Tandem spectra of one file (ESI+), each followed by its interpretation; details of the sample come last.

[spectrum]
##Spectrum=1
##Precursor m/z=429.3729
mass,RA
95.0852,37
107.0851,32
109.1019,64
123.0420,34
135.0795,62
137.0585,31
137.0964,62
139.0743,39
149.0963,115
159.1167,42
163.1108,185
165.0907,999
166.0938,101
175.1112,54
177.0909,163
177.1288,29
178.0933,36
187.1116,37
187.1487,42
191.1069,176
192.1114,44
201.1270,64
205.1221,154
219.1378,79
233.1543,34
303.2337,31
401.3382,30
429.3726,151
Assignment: Ion C29H49O2+, likely [M+H]+ of C29H48O2; structure open. Class: Prenol lipids. RT 9.9 min.
Fragment ions: 109.1019 = C8H13+; 135.0795 = C9H11O+; 137.0964 = C9H13O+; 149.0963 = C10H13O+; 159.1167 = C12H15+; 163.1108 = C11H15O+; 165.0907 = C10H13O2+; 175.1112 = C12H15O+; 177.0909 = C11H13O2+; 187.1487 = C14H19+; 191.1069 = C12H15O2+; 201.1270 = C14H17O+; 205.1221 = C13H17O2+; 219.1378 = C14H19O2+; 429.3726 = C29H49O2+ (precursor)
Chance of each structure for C29H48O2 [M+H]+: C=C(C)CCCC(C)CCCC(C)CCCC1(C)CCc2c(C)c(O)c(C)c(C)c2O1: 0.30; C=C(C)C(CCC(C)CCCC(C)C)CCC1(C)CCc2c(C)c(O)c(C)c(C)c2O1: 0.03; none of these: 0.67

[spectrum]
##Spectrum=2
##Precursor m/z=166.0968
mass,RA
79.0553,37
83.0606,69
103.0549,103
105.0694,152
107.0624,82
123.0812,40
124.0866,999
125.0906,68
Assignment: Best ion formula, uncertain: C8H12N3O+. RT 9.9 min.
Fragment ions: 83.0606 = C4H7N2+; 124.0866 = C6H10N3+

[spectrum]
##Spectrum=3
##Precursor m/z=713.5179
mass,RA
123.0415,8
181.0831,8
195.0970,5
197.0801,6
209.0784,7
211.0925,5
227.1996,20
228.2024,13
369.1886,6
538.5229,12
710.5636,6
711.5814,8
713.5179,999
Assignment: Ion C38H74NaO10+, likely [M+Na]+ of C38H74O10; structure open. This ion alone may not settle the call. RT 9.8 min.
Fragment ions: 181.0831 = C8H14NaO3+; 197.0801 = C10H13O4+; 209.0784 = C9H14NaO4+; 227.1996 = C14H27O2+; 369.1886 = C17H30NaO7+; 713.5179 = C38H74NaO10+ (precursor)

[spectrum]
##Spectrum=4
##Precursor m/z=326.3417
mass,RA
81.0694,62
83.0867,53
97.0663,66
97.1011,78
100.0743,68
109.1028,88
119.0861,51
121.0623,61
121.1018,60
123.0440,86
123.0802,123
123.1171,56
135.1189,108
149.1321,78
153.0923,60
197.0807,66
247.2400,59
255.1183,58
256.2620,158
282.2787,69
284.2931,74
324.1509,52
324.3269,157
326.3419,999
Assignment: Best ion formula, uncertain: C21H44NO+. RT 9.5 min.

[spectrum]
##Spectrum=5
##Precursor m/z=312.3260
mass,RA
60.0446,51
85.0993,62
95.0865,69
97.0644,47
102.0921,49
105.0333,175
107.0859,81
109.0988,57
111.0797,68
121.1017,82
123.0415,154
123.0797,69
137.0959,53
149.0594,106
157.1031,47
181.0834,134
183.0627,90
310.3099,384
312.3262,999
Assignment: Best ion formula, uncertain: C20H42NO+. RT 9.5 min.

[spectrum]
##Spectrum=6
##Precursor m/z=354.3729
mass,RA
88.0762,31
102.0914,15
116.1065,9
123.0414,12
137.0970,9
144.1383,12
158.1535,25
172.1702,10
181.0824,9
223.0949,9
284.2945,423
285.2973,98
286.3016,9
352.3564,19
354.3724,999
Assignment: Ion C23H48NO+, likely [M+H]+ of C23H47NO; structure open. Class: Fatty Acyls. RT 9.5 min.
Fragment ions: 88.0762 = C4H10NO+; 158.1535 = C9H20NO+; 284.2945 = C18H38NO+; 354.3724 = C23H48NO+ (precursor)
Chance of each structure for C23H47NO [M+H]+: amylamine-C18:0, CCCCCCCCCCCCCCCCCC(=O)NCCCCC: 0.30; N-(3-methylbutyl)octadecanamide, CCCCCCCCCCCCCCCCCC(=O)NCCC(C)C: 0.14; CCCCCNC(=O)CCCCCCCCCCCCCCC(C)C (in silico): 0.05; CCCCCCCCCCCCCCCCCC(=O)NCC(C)CC (in silico): 0.04; none of these: 0.47

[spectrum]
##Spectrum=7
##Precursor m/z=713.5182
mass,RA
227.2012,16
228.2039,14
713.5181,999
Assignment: Ion C38H74NaO10+, likely [M+Na]+ of C38H74O10; structure open. This ion alone may not settle the call. RT 9.9 min.
Fragment ions: 227.2012 = C14H27O2+; 713.5181 = C38H74NaO10+ (precursor)

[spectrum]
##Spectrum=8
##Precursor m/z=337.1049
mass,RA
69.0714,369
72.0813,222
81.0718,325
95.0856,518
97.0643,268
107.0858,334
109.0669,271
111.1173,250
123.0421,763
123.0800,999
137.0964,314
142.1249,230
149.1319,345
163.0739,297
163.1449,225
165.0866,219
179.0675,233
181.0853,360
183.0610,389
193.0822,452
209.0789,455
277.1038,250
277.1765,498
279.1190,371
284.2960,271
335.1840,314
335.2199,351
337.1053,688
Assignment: Best ion formula, uncertain: C18H18NaO5+. RT 9.6 min.

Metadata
Sample origin: Homo sapiens
Instrument: maXis
This injection: clinical group: preterm infant; material: infant stool; method: C18 RP-UHPLC, positive mode, Bruker maXis
Data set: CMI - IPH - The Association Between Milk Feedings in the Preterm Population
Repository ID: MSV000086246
